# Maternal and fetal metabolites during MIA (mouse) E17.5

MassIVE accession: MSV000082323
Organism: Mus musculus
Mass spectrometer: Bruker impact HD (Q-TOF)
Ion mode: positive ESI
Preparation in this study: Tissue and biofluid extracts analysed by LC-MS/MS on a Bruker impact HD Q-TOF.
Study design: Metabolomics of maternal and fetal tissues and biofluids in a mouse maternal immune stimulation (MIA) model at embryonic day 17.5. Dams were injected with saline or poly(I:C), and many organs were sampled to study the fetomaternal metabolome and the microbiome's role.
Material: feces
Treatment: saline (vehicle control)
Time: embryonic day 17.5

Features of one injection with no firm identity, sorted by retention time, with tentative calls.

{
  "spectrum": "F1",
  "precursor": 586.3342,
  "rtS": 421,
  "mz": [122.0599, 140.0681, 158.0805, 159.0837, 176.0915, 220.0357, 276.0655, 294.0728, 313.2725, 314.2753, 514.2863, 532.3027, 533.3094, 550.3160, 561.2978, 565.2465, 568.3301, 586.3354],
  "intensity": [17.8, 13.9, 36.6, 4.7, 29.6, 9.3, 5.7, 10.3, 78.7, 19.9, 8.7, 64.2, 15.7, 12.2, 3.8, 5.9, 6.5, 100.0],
  "ion": ["C7H8NO+", "", "C7H12NO3+", "", "C7H14NO4+", "C7H11NO5P+", "", "", "C19H37O3+", "", "", "C26H47NO8P+ (loss of 3 H2O)", "", "", "", "", "", "C26H53NO11P+ precursor"]
}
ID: Ion C26H53NO11P+, likely [M+H]+ of C26H52NO11P; structure open. Likely class: Glycerophospholipids.

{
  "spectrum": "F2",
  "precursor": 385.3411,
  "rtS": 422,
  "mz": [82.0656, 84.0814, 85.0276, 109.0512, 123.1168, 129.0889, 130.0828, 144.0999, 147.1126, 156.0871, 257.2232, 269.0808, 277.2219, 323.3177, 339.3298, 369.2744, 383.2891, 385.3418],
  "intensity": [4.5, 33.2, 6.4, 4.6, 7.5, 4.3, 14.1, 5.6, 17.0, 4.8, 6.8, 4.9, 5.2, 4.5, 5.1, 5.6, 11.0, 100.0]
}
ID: Composition C22H45N2O3+; not identified further. May be an in-source fragment.

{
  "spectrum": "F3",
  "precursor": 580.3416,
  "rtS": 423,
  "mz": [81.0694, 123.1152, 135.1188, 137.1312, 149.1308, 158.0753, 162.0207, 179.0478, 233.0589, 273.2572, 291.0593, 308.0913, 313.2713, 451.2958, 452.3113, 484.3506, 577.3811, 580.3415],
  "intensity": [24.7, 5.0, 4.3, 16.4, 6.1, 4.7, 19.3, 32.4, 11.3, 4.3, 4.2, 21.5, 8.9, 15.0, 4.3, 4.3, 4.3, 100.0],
  "ion": ["C6H9+", "C9H15+", "", "C10H17+", "C11H17+", "", "C5H8NO3S+", "", "", "C20H33+", "", "", "C19H37O3+", "C25H43N2O3S+", "", "C29H46N3O3+ (loss of CH4O3S)", "", "C30H50N3O6S+ precursor"]
}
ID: [M+H]+ of C30H49N3O6S; a weak lead is CC(C)=CCCC(C)=CCCC(C)=CCCC(C)=CCSCC(NC(=O)CCC(N)C(=O)O)C(=O)NCC(=O)O or something close to it. Likely class: Carboxylic acids and derivatives.
Possible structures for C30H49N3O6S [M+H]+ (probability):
- CC(C)=CCCC(C)=CCCC(C)=CCCC(C)=CCSCC(NC(=O)CCC(N)C(=O)O)C(=O)NCC(=O)O 0.58
- CC(C)=CCCC(C)=CCCC(C)=CCCC(C)=CCNC(CCC(=O)NC(CS)C(=O)NCC(=O)O)C(=O)O 0.09
- something else 0.33

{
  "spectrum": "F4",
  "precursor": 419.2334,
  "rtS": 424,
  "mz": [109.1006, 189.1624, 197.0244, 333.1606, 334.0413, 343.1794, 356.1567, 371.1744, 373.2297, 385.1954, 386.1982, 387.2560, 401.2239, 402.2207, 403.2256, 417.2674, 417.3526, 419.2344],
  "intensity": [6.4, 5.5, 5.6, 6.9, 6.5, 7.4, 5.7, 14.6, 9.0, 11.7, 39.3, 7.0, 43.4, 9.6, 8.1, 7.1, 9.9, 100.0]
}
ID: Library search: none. Formula candidates: C24H36O4P+, score 0.20; C23H35N2O3S+, score 0.14. Losses from the precursor: H2O to 401.2239. By mass alone: 109.1006 C8H13+.

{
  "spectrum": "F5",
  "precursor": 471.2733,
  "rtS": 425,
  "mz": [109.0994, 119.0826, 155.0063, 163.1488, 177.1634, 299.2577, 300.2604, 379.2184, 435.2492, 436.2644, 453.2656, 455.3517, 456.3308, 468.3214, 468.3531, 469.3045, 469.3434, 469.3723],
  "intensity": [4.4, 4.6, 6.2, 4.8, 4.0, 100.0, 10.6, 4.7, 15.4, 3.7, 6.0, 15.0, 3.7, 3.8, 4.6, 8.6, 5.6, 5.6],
  "ion": ["", "", "", "", "", "C18H35O3+", "", "", "C21H40O7P+ (loss of 2 H2O)", "", "", "", "", "", "", "", "", ""]
}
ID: Tentatively the lipid LPG 15:0 (C21H43O9P, [M+H]+).

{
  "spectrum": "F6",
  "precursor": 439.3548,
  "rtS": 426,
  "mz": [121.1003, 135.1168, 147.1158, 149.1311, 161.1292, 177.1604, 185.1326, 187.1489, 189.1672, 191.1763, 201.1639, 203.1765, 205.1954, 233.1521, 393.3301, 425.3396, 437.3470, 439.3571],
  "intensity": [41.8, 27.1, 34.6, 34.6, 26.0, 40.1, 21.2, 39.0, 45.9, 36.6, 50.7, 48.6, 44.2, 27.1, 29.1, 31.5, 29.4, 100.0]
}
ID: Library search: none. No formula scored well. By mass alone: 147.1158 C11H15+, 135.1168 C10H15+, 121.1003 C9H13+.

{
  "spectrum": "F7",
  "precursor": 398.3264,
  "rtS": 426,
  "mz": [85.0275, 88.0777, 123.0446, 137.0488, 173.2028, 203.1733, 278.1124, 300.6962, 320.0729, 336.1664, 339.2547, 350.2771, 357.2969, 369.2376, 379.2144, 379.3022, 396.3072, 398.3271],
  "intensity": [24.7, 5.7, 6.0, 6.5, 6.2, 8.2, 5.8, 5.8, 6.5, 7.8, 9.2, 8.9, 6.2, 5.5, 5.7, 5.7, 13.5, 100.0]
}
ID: Tentative composition C23H44NO4+.

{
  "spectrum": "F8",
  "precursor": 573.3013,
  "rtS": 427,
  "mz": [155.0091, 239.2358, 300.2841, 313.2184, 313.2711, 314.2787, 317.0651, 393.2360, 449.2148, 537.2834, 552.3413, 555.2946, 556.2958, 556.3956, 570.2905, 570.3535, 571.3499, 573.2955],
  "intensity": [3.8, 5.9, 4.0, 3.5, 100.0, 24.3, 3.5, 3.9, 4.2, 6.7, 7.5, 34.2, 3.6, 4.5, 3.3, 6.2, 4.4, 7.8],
  "ion": ["", "C16H31O+", "", "", "C19H37O3+", "", "", "", "C17H38O11P+", "C25H46O10P+ (loss of 2 H2O)", "", "", "", "", "", "", "", "C25H50O12P+ precursor"]
}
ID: Probably LPI 16:0, C25H49O12P, as [M+H]+.

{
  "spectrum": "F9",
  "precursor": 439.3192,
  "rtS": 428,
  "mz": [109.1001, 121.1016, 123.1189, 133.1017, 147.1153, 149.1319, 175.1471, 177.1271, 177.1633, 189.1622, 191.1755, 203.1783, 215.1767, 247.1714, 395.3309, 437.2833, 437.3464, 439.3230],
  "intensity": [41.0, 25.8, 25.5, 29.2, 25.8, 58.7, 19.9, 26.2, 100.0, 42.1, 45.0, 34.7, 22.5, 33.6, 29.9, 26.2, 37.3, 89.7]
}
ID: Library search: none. No formula scored well. By mass alone: 149.1319 C11H17+, 133.1017 C10H13+, 121.1016 C9H13+, 109.1001 C8H13+.

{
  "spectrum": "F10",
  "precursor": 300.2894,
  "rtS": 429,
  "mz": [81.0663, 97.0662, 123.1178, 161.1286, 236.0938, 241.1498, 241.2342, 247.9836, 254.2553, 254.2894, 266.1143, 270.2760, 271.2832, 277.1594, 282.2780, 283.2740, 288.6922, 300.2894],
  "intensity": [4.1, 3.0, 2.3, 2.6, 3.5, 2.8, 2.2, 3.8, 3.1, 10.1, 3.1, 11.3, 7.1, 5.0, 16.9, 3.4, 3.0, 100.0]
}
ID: Composition C18H38NO2+; not identified further.

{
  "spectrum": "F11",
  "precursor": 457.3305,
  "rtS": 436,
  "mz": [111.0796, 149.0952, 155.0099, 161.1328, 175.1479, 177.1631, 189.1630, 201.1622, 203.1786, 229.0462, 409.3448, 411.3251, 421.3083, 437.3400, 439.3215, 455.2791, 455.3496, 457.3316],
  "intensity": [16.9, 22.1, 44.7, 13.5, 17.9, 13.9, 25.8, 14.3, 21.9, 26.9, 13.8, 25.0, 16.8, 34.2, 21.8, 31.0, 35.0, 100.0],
  "ion": ["C7H11O+", "C10H13O+", "", "C12H17+", "C13H19+", "C13H21+", "C14H21+", "C15H21+", "C15H23+", "", "", "C28H43O2+ (loss of CH2O2)", "C29H41O2+ (loss of 2 H2O)", "", "C29H43O3+ (loss of H2O)", "", "", "C29H45O4+ precursor"]
}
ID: Composition C29H45O4+; not identified further. A better scan would help confirm this.

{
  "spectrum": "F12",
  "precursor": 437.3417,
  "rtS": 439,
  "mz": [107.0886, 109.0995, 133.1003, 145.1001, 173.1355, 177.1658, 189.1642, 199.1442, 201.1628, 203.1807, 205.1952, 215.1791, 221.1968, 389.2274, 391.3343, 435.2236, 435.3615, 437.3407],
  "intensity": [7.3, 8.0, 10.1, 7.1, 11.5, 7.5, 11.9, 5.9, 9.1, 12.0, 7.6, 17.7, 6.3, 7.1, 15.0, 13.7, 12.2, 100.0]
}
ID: Composition C30H45O2+; not identified further.

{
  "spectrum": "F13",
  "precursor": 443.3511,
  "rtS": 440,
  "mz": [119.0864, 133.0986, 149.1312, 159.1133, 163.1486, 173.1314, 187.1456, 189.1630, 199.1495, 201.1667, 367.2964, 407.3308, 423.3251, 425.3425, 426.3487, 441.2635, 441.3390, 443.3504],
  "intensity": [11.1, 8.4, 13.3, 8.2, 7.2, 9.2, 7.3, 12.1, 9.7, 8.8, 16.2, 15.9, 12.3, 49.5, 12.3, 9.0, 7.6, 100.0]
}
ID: Ion C29H47O3+, likely [M+H]+ of C29H46O3; structure open.

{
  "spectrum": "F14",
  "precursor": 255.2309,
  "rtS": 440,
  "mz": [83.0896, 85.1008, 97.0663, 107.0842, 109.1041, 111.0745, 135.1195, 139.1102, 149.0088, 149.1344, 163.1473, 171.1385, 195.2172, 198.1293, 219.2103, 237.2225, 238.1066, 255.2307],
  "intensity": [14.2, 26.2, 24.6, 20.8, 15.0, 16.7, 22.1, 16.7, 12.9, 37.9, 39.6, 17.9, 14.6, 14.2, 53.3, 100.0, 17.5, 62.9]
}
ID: Composition C16H31O2+; not identified further.

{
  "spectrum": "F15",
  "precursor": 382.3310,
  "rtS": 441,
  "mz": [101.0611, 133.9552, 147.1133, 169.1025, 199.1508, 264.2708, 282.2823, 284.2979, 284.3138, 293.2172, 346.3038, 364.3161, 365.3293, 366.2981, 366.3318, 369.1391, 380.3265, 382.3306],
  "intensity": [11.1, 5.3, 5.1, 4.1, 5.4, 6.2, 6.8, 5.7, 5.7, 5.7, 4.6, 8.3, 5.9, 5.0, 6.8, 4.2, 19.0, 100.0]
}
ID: Tentative composition C23H44NO3+.

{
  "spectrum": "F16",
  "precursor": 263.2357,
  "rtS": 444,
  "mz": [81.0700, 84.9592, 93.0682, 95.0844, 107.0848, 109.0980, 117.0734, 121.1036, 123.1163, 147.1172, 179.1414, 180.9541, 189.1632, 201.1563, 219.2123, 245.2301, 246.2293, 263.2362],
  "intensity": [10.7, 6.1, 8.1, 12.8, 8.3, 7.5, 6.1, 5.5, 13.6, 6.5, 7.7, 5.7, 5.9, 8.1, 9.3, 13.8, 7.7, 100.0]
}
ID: Composition C18H31O+; not identified further.

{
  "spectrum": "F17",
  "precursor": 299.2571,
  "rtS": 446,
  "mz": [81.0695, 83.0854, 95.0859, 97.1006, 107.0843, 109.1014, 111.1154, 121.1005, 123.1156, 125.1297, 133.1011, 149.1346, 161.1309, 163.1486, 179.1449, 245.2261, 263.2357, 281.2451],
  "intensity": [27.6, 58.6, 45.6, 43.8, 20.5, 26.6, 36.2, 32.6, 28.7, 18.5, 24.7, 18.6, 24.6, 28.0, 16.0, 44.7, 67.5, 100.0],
  "ion": ["C6H9+", "C6H11+", "C7H11+", "C7H13+", "C8H11+", "C8H13+", "C8H15+", "C9H13+", "C9H15+", "", "C10H13+", "", "C12H17+", "", "", "C18H29+ (loss of 3 H2O)", "C18H31O+ (loss of 2 H2O)", "C18H33O2+ (loss of H2O)"]
}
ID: Composition C18H35O3+; not identified further.

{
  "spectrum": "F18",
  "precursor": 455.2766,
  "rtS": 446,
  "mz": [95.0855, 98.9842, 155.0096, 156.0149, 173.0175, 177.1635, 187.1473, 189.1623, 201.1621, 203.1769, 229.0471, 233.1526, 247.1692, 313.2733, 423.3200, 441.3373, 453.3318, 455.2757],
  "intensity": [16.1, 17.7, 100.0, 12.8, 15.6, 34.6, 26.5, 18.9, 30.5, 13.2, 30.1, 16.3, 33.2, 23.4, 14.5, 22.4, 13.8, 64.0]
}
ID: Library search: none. No formula scored well. By mass alone: 95.0855 C7H11+.

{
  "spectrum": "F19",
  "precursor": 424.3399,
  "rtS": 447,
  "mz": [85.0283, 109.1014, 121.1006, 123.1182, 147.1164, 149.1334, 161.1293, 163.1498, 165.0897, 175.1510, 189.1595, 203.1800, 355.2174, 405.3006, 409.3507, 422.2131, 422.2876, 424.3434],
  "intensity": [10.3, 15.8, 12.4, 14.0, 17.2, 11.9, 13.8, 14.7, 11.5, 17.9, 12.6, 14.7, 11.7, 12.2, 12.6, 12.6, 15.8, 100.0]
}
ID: Composition C25H46NO4+; not identified further. A better scan would help confirm this.

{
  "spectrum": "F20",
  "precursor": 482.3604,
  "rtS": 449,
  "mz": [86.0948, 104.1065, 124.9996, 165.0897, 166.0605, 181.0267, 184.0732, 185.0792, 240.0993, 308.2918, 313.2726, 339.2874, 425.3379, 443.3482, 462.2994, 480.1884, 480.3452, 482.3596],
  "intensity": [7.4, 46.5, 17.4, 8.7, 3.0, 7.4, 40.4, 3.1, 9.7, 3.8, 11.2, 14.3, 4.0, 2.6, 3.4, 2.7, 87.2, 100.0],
  "ion": ["", "C5H14NO+", "C2H6O4P+", "C10H13O2+", "", "", "C5H15NO4P+", "", "", "", "C19H37O3+", "C21H39O3+", "C22H50O5P+ (loss of C2H3NO)", "", "", "", "", "C24H53NO6P+ precursor"]
}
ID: Composition C24H53NO6P+; not identified further. Likely class: Glycerophospholipids.

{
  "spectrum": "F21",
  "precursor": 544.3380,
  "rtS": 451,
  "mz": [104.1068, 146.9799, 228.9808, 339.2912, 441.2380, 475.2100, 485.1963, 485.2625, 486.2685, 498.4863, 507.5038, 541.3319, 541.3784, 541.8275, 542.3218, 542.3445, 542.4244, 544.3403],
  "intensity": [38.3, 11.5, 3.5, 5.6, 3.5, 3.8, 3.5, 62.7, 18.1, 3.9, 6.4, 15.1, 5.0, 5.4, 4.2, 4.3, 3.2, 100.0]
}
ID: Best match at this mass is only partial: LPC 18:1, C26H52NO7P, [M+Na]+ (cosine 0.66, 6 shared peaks). No formula scored well. Losses from the precursor: C3H9N to 485.2625. By mass alone: 104.1068 C5H14NO+. Possible markers: 104.1068 (choline).

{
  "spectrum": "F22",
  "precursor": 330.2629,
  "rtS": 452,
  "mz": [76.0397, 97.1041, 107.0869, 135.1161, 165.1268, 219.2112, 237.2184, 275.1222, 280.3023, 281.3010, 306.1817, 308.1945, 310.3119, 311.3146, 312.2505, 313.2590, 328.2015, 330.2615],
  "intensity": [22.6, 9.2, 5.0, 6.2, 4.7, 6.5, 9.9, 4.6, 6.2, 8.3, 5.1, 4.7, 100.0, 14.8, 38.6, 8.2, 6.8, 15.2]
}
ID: Composition C18H36NO4+; not identified further. Much of the strong signal is not assigned to this ion.

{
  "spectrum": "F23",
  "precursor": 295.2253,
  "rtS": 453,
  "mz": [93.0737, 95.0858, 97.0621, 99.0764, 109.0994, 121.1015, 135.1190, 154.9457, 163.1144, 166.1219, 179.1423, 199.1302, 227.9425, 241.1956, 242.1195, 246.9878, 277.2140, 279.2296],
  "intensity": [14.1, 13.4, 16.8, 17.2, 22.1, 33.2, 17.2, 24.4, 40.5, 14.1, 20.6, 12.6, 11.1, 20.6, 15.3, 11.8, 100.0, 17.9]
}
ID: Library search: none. No formula scored well. Losses from the precursor: H2O to 277.2140. By mass alone: 121.1015 C9H13+, 95.0858 C7H11+.

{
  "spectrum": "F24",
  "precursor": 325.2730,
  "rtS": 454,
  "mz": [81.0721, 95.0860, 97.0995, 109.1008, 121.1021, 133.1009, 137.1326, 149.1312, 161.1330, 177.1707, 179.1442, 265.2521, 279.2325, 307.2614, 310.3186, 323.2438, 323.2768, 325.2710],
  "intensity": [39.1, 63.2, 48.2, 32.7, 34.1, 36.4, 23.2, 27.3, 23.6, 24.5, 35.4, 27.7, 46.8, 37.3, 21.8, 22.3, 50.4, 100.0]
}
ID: Composition C20H37O3+; not identified further. Much of the strong signal is not assigned to this ion.

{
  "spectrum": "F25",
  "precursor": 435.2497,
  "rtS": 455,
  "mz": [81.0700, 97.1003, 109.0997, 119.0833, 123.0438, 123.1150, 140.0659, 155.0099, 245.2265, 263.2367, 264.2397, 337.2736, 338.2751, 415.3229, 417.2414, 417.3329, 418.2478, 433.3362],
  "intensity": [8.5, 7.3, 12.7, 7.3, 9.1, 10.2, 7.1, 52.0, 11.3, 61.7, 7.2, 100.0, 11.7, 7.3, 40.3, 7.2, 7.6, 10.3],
  "ion": ["C6H9+", "C7H13+", "C8H13+", "", "C7H7O2+", "", "", "C3H8O5P+", "C18H29+", "C18H31O+", "", "C21H37O3+ (loss of H3PO4)", "", "", "", "", "", ""]
}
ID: Tentatively the lipid LPA 18:2 (C21H39O7P, [M+H]+).
